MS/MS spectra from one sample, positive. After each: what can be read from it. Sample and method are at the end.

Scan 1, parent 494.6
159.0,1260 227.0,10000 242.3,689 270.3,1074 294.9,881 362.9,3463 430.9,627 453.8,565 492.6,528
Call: Likely inorganic or metal-containing ion. tR 11.9 min.

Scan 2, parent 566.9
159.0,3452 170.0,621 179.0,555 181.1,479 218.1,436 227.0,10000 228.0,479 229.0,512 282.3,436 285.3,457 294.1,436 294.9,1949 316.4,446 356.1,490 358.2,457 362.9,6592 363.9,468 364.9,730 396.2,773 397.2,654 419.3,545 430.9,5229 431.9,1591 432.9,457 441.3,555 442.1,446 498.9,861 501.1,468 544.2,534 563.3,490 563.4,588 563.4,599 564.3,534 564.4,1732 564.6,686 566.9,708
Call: Likely inorganic or metal-containing ion. tR 10.7 min.

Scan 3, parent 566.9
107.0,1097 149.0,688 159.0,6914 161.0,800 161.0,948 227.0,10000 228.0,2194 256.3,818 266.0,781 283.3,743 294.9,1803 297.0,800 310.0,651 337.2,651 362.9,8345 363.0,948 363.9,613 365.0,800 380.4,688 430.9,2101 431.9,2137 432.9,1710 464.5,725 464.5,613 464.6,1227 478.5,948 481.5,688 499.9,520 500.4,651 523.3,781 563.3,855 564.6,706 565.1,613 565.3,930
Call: Likely inorganic or metal-containing ion. tR 12.0 min.

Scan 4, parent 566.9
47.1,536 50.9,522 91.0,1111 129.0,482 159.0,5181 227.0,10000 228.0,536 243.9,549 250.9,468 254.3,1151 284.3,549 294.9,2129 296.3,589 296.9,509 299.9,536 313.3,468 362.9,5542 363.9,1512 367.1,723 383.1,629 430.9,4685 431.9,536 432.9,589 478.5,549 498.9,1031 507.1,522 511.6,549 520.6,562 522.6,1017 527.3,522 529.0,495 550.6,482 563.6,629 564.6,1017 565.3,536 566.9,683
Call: Likely inorganic or metal-containing ion. tR 12.5 min.

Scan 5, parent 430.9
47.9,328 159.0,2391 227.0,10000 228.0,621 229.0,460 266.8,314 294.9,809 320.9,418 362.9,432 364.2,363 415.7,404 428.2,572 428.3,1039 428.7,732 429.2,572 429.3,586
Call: Likely inorganic or metal-containing ion. tR 10.3 min.

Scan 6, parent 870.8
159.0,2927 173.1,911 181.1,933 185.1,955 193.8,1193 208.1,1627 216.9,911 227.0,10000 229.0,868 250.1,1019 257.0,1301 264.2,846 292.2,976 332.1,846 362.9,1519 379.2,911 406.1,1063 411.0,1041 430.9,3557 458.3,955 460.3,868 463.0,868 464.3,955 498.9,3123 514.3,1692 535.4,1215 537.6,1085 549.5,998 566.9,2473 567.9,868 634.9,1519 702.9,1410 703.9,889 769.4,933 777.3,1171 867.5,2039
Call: Ion formula probably C55H100NO6+. tR 11.9 min.

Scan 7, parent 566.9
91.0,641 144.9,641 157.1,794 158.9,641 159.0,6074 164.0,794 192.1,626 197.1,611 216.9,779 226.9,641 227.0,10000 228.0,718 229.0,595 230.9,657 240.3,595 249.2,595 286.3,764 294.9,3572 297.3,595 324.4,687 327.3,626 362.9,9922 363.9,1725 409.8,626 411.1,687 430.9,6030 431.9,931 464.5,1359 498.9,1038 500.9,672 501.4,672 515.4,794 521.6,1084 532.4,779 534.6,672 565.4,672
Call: Likely inorganic or metal-containing ion. tR 12.5 min.

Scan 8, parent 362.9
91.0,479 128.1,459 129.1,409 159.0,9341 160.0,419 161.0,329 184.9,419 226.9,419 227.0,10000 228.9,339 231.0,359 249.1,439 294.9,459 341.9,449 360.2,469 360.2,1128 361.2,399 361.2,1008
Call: Likely inorganic or metal-containing ion. tR 10.4 min.

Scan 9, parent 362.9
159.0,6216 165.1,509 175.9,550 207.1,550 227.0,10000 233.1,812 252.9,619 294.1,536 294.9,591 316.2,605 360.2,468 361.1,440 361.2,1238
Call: Likely inorganic or metal-containing ion. tR 12.5 min.

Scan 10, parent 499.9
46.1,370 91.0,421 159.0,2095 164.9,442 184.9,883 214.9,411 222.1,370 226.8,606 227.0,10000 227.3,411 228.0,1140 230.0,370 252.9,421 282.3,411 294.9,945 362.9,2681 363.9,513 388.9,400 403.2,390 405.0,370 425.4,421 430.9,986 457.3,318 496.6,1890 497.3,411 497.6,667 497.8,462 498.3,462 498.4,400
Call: Likely inorganic or metal-containing ion. tR 12.1 min.

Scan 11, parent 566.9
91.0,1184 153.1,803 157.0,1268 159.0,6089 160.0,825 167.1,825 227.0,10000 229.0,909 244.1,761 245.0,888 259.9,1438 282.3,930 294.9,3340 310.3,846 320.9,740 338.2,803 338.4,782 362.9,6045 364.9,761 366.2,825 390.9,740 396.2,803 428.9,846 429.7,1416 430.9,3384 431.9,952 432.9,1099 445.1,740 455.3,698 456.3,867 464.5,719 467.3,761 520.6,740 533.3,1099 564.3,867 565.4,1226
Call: Likely inorganic or metal-containing ion. A better scan would help confirm this. tR 10.9 min.

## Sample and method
Sample origin: Cyanobacteria
Mass spectrometer: maXis
Preparation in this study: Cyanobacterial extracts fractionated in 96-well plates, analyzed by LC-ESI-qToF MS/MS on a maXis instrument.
This injection: method: LC-ESI-qToF MS/MS, maXis
Title: Cyanobacteria
Accession: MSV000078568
